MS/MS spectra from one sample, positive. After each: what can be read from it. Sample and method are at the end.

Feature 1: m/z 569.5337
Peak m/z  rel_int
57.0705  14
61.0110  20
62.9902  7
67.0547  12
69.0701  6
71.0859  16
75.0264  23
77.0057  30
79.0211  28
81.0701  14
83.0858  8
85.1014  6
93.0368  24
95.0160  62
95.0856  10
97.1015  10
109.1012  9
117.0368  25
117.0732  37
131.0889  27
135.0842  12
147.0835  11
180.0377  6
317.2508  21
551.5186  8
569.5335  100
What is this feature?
Candidate ion formulas, none certain: C36H73O2S+ (score 0.13, explains 93%). Small ions: 109.1012 C8H13+, 97.1015 C7H13+, 95.0856 C7H11+, 85.1014 C6H13+, 83.0858 C6H11+, 81.0701 C6H9+, 71.0859 C5H11+, 69.0701 C5H9+, 67.0547 C5H7+. RT = 10.3 min

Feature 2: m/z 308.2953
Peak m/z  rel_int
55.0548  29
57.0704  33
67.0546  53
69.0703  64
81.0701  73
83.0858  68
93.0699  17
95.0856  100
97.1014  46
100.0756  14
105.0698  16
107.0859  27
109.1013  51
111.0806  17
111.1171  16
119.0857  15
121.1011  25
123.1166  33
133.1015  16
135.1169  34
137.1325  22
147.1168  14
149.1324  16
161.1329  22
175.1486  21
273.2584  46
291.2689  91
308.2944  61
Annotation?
Ion C20H38NO+, likely [M+H]+ of C20H37NO; structure open. (p = 0.86). RT = 10.1 min.
Peak formulas, by exact mass: m/z 308.2944 C20H38NO+ precursor | m/z 291.2689 C20H35O+ loss of NH3 | m/z 273.2584 C20H33+ loss of H2O + NH3 | m/z 161.1329 C12H17+ loss of C8H21NO | m/z 149.1324 C11H17+ loss of C9H21NO | m/z 147.1168 C11H15+ loss of C9H23NO | m/z 137.1325 C10H17+ loss of C10H21NO | m/z 135.1169 C10H15+ loss of C10H23NO | m/z 133.1015 C10H13+ loss of C10H25NO | m/z 123.1166 C9H15+ loss of C11H23NO | m/z 121.1011 C9H13+ loss of C11H25NO | m/z 119.0857 C9H11+ loss of C11H27NO | m/z 111.1171 C8H15+ loss of C12H23NO | m/z 111.0806 C7H11O+ loss of C13H27N | m/z 109.1013 C8H13+ loss of C12H25NO | m/z 107.0859 C8H11+ | m/z 105.0698 C8H9+ | m/z 100.0756 C5H10NO+ | m/z 97.1014 C7H13+ | m/z 95.0856 C7H11+ | m/z 93.0699 C7H9+ | m/z 83.0858 C6H11+ | m/z 81.0701 C6H9+ | m/z 69.0703 C5H9+ | m/z 67.0546 C5H7+ | m/z 57.0704 C4H9+ | m/z 55.0548 C4H7+

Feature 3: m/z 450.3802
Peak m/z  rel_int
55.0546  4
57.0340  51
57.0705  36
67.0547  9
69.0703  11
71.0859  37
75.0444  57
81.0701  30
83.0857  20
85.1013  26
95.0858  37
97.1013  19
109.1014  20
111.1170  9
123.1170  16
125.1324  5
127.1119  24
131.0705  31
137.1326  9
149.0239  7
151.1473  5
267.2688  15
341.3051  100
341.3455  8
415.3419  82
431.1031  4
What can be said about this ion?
Tentatively 3-(2,3-Dihydroxypropoxy)-2-hydroxypropyl stearate, CCCCCCCCCCCCCCCCCC(=O)OCC(O)COCC(O)CO or a related isomer (C24H48O6, [M+NH4]+). Class: Glycerolipids. (p = 0.54). RT = 10.1 min.
Peak formulas, by exact mass: m/z 415.3419 C24H47O5+ loss of H2O + NH3 | m/z 341.3051 C21H41O3+ loss of C3H11NO3 | m/z 137.1326 C10H17+ | m/z 131.0705 C6H11O3+ | m/z 127.1119 C8H15O+ | m/z 125.1324 C9H17+ | m/z 123.1170 C9H15+ | m/z 111.1170 C8H15+ | m/z 109.1014 C8H13+ | m/z 97.1013 C7H13+ | m/z 95.0858 C7H11+ | m/z 85.1013 C6H13+ | m/z 83.0857 C6H11+ | m/z 81.0701 C6H9+ | m/z 75.0444 C3H7O2+ | m/z 71.0859 C5H11+ | m/z 69.0703 C5H9+ | m/z 67.0547 C5H7+ | m/z 57.0705 C4H9+ | m/z 57.0340 C3H5O+ | m/z 55.0546 C4H7+
Candidates for C24H48O6 [M+NH4]+, with the chance of each: 3-(2,3-Dihydroxypropoxy)-2-hydroxypropyl stearate, CCCCCCCCCCCCCCCCCC(=O)OCC(O)COCC(O)CO (54%) | CCCCCCCCCCCCCCCCCC(=O)OC(CO)COCC(O)CO (9%) | CC(C)CCCCCCCCCCCCCCC(=O)OCC(O)COCC(O)CO (5%) | [2-(2,3-dihydroxypropoxy)-3-hydroxypropyl] octadecanoate, CCCCCCCCCCCCCCCCCC(=O)OCC(CO)OCC(O)CO (3%) | something else (29%)

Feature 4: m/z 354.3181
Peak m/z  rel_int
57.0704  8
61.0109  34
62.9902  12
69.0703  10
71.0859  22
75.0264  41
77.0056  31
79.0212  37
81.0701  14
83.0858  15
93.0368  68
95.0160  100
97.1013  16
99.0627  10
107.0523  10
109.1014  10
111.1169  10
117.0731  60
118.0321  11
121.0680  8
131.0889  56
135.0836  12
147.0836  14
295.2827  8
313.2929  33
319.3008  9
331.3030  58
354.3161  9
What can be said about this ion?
Small ions: 111.1169 C8H15+, 109.1014 C8H13+, 97.1013 C7H13+, 83.0858 C6H11+, 81.0701 C6H9+, 71.0859 C5H11+, 69.0703 C5H9+, 57.0704 C4H9+. RT = 10.3 min

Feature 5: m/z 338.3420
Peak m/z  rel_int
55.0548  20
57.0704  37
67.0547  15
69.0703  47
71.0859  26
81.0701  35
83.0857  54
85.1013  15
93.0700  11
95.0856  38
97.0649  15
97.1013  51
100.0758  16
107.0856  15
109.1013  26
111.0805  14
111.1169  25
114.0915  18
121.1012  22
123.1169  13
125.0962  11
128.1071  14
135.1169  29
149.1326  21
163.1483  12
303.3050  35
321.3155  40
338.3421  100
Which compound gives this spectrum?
Ion C22H44NO+, likely [M+H]+ of C22H43NO; structure open. Class: Fatty Acyls. (p = 0.96). RT = 10.8 min.
Peak formulas, by exact mass: m/z 338.3421 C22H44NO+ precursor | m/z 321.3155 C22H41O+ loss of NH3 | m/z 303.3050 C22H39+ loss of H2O + NH3 | m/z 163.1483 C12H19+ loss of C10H25NO | m/z 149.1326 C11H17+ loss of C11H27NO | m/z 135.1169 C10H15+ | m/z 128.1071 C7H14NO+ | m/z 125.0962 C8H13O+ | m/z 123.1169 C9H15+ | m/z 121.1012 C9H13+ | m/z 114.0915 C6H12NO+ | m/z 111.1169 C8H15+ | m/z 111.0805 C7H11O+ | m/z 109.1013 C8H13+ | m/z 107.0856 C8H11+ | m/z 100.0758 C5H10NO+ | m/z 97.1013 C7H13+ | m/z 97.0649 C6H9O+ | m/z 95.0856 C7H11+ | m/z 93.0700 C7H9+ | m/z 85.1013 C6H13+ | m/z 83.0857 C6H11+ | m/z 81.0701 C6H9+ | m/z 71.0859 C5H11+ | m/z 69.0703 C5H9+ | m/z 67.0547 C5H7+ | m/z 57.0704 C4H9+ | m/z 55.0548 C4H7+

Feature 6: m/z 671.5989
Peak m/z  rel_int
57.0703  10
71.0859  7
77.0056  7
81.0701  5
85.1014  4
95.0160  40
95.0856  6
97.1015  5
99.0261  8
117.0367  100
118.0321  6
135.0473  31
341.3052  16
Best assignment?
Small ions: 95.0856 C7H11+, 81.0701 C6H9+, 71.0859 C5H11+, 57.0703 C4H9+. RT = 10.3 min

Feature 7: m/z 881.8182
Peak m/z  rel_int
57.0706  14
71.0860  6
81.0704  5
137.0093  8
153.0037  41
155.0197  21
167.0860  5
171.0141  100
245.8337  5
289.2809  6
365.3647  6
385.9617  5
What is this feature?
Small ions: 167.0860 C13H11+, 71.0860 C5H11+. RT = 10.3 min

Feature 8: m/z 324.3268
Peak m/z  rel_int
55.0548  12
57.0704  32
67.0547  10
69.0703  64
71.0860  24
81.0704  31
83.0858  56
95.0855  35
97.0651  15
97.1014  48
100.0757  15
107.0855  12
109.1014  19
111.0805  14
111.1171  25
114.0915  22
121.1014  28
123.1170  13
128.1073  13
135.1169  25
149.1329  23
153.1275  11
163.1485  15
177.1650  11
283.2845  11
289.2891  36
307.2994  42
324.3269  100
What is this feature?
Probably FA 21:1 amide, C21H41NO, as [M+H]+. (p = 0.75). RT = 10.5 min.
Peak formulas, by exact mass: m/z 324.3269 C21H42NO+ precursor | m/z 307.2994 C21H39O+ loss of NH3 | m/z 289.2891 C21H37+ loss of H2O + NH3 | m/z 177.1650 C13H21+ loss of C8H21NO | m/z 163.1485 C12H19+ loss of C9H23NO | m/z 153.1275 C10H17O+ loss of C11H25N | m/z 149.1329 C11H17+ loss of C10H25NO | m/z 135.1169 C10H15+ loss of C11H27NO | m/z 128.1073 C7H14NO+ loss of C14H28 | m/z 123.1170 C9H15+ | m/z 121.1014 C9H13+ | m/z 114.0915 C6H12NO+ | m/z 111.1171 C8H15+ | m/z 111.0805 C7H11O+ | m/z 109.1014 C8H13+ | m/z 107.0855 C8H11+ | m/z 100.0757 C5H10NO+ | m/z 97.1014 C7H13+ | m/z 97.0651 C6H9O+ | m/z 95.0855 C7H11+ | m/z 83.0858 C6H11+ | m/z 81.0704 C6H9+ | m/z 71.0860 C5H11+ | m/z 69.0703 C5H9+ | m/z 67.0547 C5H7+ | m/z 57.0704 C4H9+ | m/z 55.0548 C4H7+

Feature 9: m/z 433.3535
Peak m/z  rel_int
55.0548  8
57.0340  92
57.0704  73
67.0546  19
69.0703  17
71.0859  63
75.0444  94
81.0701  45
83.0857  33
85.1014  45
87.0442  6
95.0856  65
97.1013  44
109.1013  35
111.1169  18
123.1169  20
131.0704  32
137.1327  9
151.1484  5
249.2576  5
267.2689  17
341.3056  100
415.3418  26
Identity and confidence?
Tentatively 3-(2,3-Dihydroxypropoxy)-2-hydroxypropyl stearate, CCCCCCCCCCCCCCCCCC(=O)OCC(O)COCC(O)CO or a related isomer (C24H48O6, [M+H]+). Class: Glycerolipids. (p = 0.59). RT = 10.1 min.
Peak formulas, by exact mass: m/z 415.3418 C24H47O5+ loss of H2O | m/z 341.3056 C21H41O3+ loss of C3H8O3 | m/z 267.2689 C18H35O+ loss of C6H14O5 | m/z 151.1484 C11H19+ | m/z 137.1327 C10H17+ | m/z 131.0704 C6H11O3+ | m/z 123.1169 C9H15+ | m/z 111.1169 C8H15+ | m/z 109.1013 C8H13+ | m/z 97.1013 C7H13+ | m/z 95.0856 C7H11+ | m/z 87.0442 C4H7O2+ | m/z 85.1014 C6H13+ | m/z 83.0857 C6H11+ | m/z 81.0701 C6H9+ | m/z 75.0444 C3H7O2+ | m/z 71.0859 C5H11+ | m/z 69.0703 C5H9+ | m/z 67.0546 C5H7+ | m/z 57.0704 C4H9+ | m/z 57.0340 C3H5O+ | m/z 55.0548 C4H7+
Candidates for C24H48O6 [M+H]+, with the chance of each: 3-(2,3-Dihydroxypropoxy)-2-hydroxypropyl stearate, CCCCCCCCCCCCCCCCCC(=O)OCC(O)COCC(O)CO (59%) | [2-(2,3-dihydroxypropoxy)-3-hydroxypropyl] octadecanoate, CCCCCCCCCCCCCCCCCC(=O)OCC(CO)OCC(O)CO (7%) | CCCCCCCCCCCCCCCCCC(=O)OC(CO)COCC(O)CO (6%) | CC(C)CCCCCCCCCCCCCCC(=O)OCC(O)COCC(O)CO (3%) | something else (25%)

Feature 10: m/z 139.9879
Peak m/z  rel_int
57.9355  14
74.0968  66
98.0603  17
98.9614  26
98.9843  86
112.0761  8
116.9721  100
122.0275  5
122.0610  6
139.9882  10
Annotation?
Reads as inorganic or metal-containing ion. (p = 0.80). RT = 10.1 min

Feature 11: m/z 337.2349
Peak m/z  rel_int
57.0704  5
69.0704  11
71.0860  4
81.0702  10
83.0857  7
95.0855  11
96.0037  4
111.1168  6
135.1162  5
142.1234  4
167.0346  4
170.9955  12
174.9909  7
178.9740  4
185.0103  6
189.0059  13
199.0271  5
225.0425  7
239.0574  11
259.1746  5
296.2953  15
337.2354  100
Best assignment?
Composition C18H34NaO4+; not identified further. Another ion of the same compound would help confirm this. RT = 10.2 min

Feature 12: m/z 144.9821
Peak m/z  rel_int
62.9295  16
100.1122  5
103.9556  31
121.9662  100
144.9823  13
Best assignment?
Reads as inorganic or metal-containing ion. (p = 0.80). RT = 10.8 min

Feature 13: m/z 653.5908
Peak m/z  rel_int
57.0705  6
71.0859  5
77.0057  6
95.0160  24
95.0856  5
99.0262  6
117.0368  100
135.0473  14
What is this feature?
Candidate ion formulas, none certain: C41H81O3S+ (score 0.43, explains 97%). Small ions: 95.0856 C7H11+, 57.0705 C4H9+. RT = 10.4 min

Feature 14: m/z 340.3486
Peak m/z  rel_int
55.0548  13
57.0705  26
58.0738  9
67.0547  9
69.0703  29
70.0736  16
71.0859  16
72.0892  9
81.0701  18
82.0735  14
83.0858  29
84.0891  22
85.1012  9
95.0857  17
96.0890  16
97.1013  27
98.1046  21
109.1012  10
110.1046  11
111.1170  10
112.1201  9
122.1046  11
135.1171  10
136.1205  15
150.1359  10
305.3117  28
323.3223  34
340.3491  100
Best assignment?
Mass differences fit NH3 to 323.3223, H2O + NH3 to 305.3117. Small ions: 135.1171 C10H15+, 111.1170 C8H15+, 109.1012 C8H13+, 97.1013 C7H13+, 95.0857 C7H11+, 85.1012 C6H13+, 83.0858 C6H11+, 81.0701 C6H9+, 71.0859 C5H11+, 69.0703 C5H9+, 67.0547 C5H7+, 57.0705 C4H9+, 55.0548 C4H7+. RT = 10.8 min

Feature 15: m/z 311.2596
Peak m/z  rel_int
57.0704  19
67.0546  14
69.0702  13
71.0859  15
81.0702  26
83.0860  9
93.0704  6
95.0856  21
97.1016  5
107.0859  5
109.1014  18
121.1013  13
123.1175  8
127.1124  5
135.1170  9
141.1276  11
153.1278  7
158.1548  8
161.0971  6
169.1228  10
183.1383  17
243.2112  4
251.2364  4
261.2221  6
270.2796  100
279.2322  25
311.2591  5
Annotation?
Best ion formula, uncertain: C19H35O3+. A better scan would help confirm this. (p = 0.69). RT = 10.1 min.
Peak formulas, by exact mass: m/z 311.2591 C19H35O3+ precursor | m/z 279.2322 C18H31O2+ loss of CH4O | m/z 261.2221 C18H29O+ loss of CH6O2 | m/z 251.2364 C17H31O+ loss of C2H4O2 | m/z 243.2112 C18H27+ loss of CH8O3 | m/z 183.1383 C11H19O2+ loss of C8H16O | m/z 169.1228 C10H17O2+ loss of C9H18O | m/z 161.0971 C11H13O+ loss of C8H22O2 | m/z 153.1278 C10H17O+ loss of C9H18O2 | m/z 141.1276 C9H17O+ loss of C10H18O2 | m/z 135.1170 C10H15+ loss of C9H20O3 | m/z 127.1124 C8H15O+ loss of C11H20O2 | m/z 123.1175 C9H15+ loss of C10H20O3 | m/z 121.1013 C9H13+ loss of C10H22O3 | m/z 109.1014 C8H13+ | m/z 107.0859 C8H11+ | m/z 97.1016 C7H13+ | m/z 95.0856 C7H11+ | m/z 93.0704 C7H9+ | m/z 83.0860 C6H11+ | m/z 81.0702 C6H9+ | m/z 71.0859 C5H11+ | m/z 69.0702 C5H9+ | m/z 67.0546 C5H7+ | m/z 57.0704 C4H9+

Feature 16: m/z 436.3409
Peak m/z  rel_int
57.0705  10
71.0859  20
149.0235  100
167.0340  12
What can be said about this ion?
Ion C26H46NO4+, likely [M+NH4]+ of C26H42O4; structure open. Class: Benzene and substituted derivatives. (p = 0.93). RT = 10.7 min.
Peak formulas, by exact mass: m/z 167.0340 C8H7O4+ | m/z 149.0235 C8H5O3+ | m/z 71.0859 C5H11+ | m/z 57.0705 C4H9+
Candidates for C26H42O4 [M+NH4]+, with the chance of each: Dinonyl phthalate, CCCCCCCCCOC(=O)c1ccccc1C(=O)OCCCCCCCCC (11%) | Octyl decyl phthalate, CCCCCCCCCCOC(=O)c1ccccc1C(=O)OCCCCCCCC (5%) | 1-O-heptyl 2-O-undecyl benzene-1,2-dicarboxylate, CCCCCCCCCCCOC(=O)c1ccccc1C(=O)OCCCCCCC (4%) | bis(2-ethylheptyl) benzene-1,2-dicarboxylate, CCCCCC(CC)COC(=O)c1ccccc1C(=O)OCC(CC)CCCCC (3%) | something else (77%)

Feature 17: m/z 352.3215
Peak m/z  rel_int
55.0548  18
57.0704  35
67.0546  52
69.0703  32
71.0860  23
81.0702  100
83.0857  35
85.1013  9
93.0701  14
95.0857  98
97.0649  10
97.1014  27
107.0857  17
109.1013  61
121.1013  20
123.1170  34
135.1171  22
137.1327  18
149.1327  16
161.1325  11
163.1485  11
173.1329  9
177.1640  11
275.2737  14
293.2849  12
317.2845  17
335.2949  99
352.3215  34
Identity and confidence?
Tentatively the lipid FA 22:3 (C22H38O2, [M+NH4]+). (p = 0.53). RT = 9.9 min.
Peak formulas, by exact mass: m/z 352.3215 C22H42NO2+ precursor | m/z 335.2949 C22H39O2+ loss of NH3 | m/z 317.2845 C22H37O+ loss of H2O + NH3 | m/z 293.2849 C20H37O+ loss of C2H5NO | m/z 275.2737 C20H35+ loss of C2H7NO2 | m/z 177.1640 C13H21+ loss of C9H21NO2 | m/z 173.1329 C13H17+ loss of C9H25NO2 | m/z 163.1485 C12H19+ loss of C10H23NO2 | m/z 161.1325 C12H17+ loss of C10H25NO2 | m/z 149.1327 C11H17+ | m/z 137.1327 C10H17+ | m/z 135.1171 C10H15+ | m/z 123.1170 C9H15+ | m/z 121.1013 C9H13+ | m/z 109.1013 C8H13+ | m/z 107.0857 C8H11+ | m/z 97.1014 C7H13+ | m/z 97.0649 C6H9O+ | m/z 95.0857 C7H11+ | m/z 93.0701 C7H9+ | m/z 85.1013 C6H13+ | m/z 83.0857 C6H11+ | m/z 81.0702 C6H9+ | m/z 71.0860 C5H11+ | m/z 69.0703 C5H9+ | m/z 67.0546 C5H7+ | m/z 57.0704 C4H9+ | m/z 55.0548 C4H7+

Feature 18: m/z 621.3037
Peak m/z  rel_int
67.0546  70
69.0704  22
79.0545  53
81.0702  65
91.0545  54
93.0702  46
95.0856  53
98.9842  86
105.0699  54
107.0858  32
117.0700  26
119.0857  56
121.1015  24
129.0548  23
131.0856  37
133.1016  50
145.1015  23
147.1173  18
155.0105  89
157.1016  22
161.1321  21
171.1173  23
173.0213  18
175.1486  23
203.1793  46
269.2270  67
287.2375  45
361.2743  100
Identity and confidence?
Tentatively the lipid LPI 20:4 (C29H49O12P, [M+H]+). (p = 0.64). RT = 10.0 min.
Peak formulas, by exact mass: m/z 361.2743 C23H37O3+ | m/z 287.2375 C20H31O+ | m/z 269.2270 C20H29+ | m/z 203.1793 C15H23+ | m/z 175.1486 C13H19+ | m/z 173.0213 C3H10O6P+ | m/z 171.1173 C13H15+ | m/z 161.1321 C12H17+ | m/z 157.1016 C12H13+ | m/z 155.0105 C3H8O5P+ | m/z 147.1173 C11H15+ | m/z 145.1015 C11H13+ | m/z 133.1016 C10H13+ | m/z 131.0856 C10H11+ | m/z 129.0548 C6H9O3+ | m/z 121.1015 C9H13+ | m/z 119.0857 C9H11+ | m/z 117.0700 C9H9+ | m/z 107.0858 C8H11+ | m/z 105.0699 C8H9+ | m/z 98.9842 H4O4P+ | m/z 95.0856 C7H11+ | m/z 93.0702 C7H9+ | m/z 91.0545 C7H7+ | m/z 81.0702 C6H9+ | m/z 79.0545 C6H7+ | m/z 69.0704 C5H9+ | m/z 67.0546 C5H7+

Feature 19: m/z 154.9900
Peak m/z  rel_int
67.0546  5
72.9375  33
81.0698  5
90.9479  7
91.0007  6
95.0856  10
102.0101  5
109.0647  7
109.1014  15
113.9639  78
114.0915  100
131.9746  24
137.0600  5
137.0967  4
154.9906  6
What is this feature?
Likely iron adduct ion: FeC4H7N2O+. (p = 0.96). RT = 10.1 min

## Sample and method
Source: Mus musculus
Instrument: Q Exactive
Preparation in this study: Microflow LC on a Q Exactive.
Study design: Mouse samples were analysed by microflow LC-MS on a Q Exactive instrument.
Method: microflow LC, Q Exactive
Title: 07192021 samples QE data
Repository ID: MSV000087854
